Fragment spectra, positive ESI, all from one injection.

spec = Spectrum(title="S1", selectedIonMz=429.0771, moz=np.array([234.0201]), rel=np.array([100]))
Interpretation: Ion formula probably C12H26KN2O8S2+. This ion alone may not settle the call. Retention 6.3 min. CE 30.

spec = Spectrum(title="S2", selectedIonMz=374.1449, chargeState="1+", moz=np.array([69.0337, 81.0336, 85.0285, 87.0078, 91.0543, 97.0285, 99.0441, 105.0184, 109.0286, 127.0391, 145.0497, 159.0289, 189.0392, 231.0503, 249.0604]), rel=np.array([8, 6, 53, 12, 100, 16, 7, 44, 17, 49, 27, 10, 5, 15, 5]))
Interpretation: Fragment formulas: 127.0391 C6H7O3+, 105.0184 C3H5O4+, 91.0543 C7H7+, 85.0285 C4H5O2+. [M+NH4]+ of C16H20O9; a weak lead is O=C(O)CC(=O)OCC1OC(OCc2ccccc2)C(O)C(O)C1O or something close to it. Retention 6.2 min. CE 30.
Structure candidates for C16H20O9 [M+NH4]+, most likely first: O=C(O)CC(=O)OCC1OC(OCc2ccccc2)C(O)C(O)C1O (56%) | other (44%)

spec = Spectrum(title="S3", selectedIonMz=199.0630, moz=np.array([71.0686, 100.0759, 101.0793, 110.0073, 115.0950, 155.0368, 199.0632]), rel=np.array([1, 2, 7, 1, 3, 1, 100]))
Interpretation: Ion formula C6H13FNO3S+; adduct and structure open. What was isolated is the M+1 isotope of that ion. Retention 6.2 min. CE 30.

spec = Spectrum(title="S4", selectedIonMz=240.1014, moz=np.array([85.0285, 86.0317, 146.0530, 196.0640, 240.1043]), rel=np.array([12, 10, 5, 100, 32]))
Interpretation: Tentative formulas, best first: C7H18N3O4S+ (60% of fragment height). If right, neutral C7H17N3O4S, [M+H]+. Under C7H18N3O4S+: fragment formulas: 196.0640 C6H14NO4S+, 85.0285 C4H5O2+. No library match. Retention 6.3 min. CE 30.

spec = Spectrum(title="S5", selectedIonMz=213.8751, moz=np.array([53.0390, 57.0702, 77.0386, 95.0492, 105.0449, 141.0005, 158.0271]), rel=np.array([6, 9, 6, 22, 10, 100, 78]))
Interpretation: No formula scored well. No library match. The spectrum may be mixed. Retention 6.3 min. CE 30.

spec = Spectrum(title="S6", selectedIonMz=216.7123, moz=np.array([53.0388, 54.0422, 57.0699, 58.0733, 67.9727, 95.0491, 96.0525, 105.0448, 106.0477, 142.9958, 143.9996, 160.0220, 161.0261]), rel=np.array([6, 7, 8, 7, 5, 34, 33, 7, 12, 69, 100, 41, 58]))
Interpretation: No formula scored well. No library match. Retention 6.2 min. CE 30.

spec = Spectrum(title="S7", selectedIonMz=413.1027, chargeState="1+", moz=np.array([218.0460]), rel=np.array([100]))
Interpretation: [2M+Na]+ of C6H13NO4S; a weak lead is MES, O=S(=O)(O)CCN1CCOCC1 or something close to it. This ion alone may not settle the call. Retention 6.2 min. CE 30.

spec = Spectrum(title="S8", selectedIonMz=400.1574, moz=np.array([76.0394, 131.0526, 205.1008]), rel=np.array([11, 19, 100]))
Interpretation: Small ions: 76.0394 C2H6NO2+. No formula scored well. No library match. Retention 6.4 min. CE 30.

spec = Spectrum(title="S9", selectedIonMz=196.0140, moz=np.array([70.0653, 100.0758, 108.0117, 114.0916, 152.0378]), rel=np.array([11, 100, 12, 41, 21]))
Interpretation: No formula scored well. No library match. The spectrum may be mixed. Retention 6.2 min. CE 30.

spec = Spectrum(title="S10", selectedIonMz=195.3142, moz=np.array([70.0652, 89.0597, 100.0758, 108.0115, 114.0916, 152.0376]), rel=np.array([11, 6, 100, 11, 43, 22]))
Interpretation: No formula scored well. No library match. Retention 6.2 min. CE 30.

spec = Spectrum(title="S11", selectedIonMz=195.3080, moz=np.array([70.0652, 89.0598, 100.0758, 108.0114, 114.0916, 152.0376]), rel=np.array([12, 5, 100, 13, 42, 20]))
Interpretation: No formula scored well. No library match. Retention 6.2 min. CE 30.

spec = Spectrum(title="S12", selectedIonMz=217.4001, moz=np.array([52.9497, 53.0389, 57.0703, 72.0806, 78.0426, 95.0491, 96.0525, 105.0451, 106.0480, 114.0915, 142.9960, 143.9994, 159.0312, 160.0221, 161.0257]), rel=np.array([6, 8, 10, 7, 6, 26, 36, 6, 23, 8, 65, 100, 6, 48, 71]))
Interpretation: No formula scored well. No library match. Retention 6.3 min. CE 30.

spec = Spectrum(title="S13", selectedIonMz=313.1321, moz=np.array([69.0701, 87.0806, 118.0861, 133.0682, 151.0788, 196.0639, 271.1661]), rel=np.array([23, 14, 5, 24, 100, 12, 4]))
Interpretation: Losses from the precursor: C6H10O5 to 151.0788, C6H12O6 to 133.0682. C12H25O7S+; most likely C12H24O7S as [M+H]+. No structure assigned. Retention 6.3 min. CE 30.
Structure candidates for C12H24O7S [M+H]+, most likely first: C[S+]([O-])CCCCCOC1OC(CO)C(O)C(O)C1O (in silico) (14%) | other (86%)

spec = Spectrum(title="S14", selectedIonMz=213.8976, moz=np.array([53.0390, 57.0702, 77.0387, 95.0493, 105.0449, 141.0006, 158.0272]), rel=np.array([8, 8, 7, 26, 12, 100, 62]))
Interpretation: No formula scored well. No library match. The spectrum may be mixed. Retention 6.3 min. CE 30.

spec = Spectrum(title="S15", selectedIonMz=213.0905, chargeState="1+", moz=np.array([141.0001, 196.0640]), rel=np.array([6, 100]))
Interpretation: Losses from the precursor: NH3 to 196.0640. Ion formula C6H17N2O4S+; adduct and structure open. This scan alone may not settle the call. Retention 6.2 min. CE 30.
Structure candidates for C6H13NO4S [M+NH4]+, most likely first: MES, O=S(=O)(O)CCN1CCOCC1 (14%) | other (86%)

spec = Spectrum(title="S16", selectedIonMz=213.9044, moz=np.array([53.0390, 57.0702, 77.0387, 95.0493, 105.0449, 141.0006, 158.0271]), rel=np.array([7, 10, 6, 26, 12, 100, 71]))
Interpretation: No formula scored well. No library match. Retention 6.3 min. CE 30.

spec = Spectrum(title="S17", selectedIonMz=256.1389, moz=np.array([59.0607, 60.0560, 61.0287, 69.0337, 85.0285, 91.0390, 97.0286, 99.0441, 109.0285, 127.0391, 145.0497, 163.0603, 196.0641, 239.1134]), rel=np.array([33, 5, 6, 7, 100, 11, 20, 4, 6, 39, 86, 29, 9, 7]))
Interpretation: Main product ions: 163.0603 C6H11O5+, 145.0497 C6H9O4+, 127.0391 C6H7O3+, 97.0286 C5H5O2+, 91.0390 C3H7O3+, 85.0285 C4H5O2+. [M+NH4]+ of C9H18O7; a weak lead is 2-Hydroxypropyl beta-D-glucopyranoside, CC(O)COC1OC(CO)C(O)C(O)C1O or something close to it. Retention 6.3 min. CE 30.
Structure candidates for C9H18O7 [M+NH4]+, most likely first: 2-Hydroxypropyl beta-D-glucopyranoside, CC(O)COC1OC(CO)C(O)C(O)C1O (24%) | other (76%)

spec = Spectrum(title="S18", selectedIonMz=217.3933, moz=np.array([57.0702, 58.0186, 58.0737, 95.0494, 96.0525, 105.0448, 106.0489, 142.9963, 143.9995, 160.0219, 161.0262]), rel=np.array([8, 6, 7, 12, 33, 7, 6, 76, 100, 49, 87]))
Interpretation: No formula scored well. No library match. Retention 6.3 min. CE 30.

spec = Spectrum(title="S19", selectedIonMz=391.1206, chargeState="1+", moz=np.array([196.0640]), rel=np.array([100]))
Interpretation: Likely MES, O=S(=O)(O)CCN1CCOCC1 (C6H13NO4S, [2M+H]+). This ion alone may not settle the call. Retention 6.2 min. CE 30.

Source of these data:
Source: Arabidopsis thaliana
Instrument: Thermo Q Exactive HF hybrid Orbitrap
Method: HILIC amide, positive mode
Material: plant tissue
Title: Arabidopsis Nit1 knockout metabolomics
Repository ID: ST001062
